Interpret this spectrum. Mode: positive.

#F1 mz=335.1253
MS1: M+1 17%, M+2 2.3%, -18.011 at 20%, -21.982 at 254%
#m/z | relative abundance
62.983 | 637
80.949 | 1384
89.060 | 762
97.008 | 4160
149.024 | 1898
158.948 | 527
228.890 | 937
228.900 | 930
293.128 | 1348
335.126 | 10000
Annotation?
Composition C19H20NaO4+; not identified further. This ion alone may not settle the call. Observed at 10.0 min. CE 27.5.

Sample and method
Organism or sample type: Homo sapiens
Acquired on: Thermo Q Exactive Orbitrap
Sample: strain: TERT-hWA; treatment: adipogenic differentiation cocktail; time: day 0; material: Adipocyte spheroids; method: ACN phase; reversed phase C18; positive mode; extract: ACN phase
Title: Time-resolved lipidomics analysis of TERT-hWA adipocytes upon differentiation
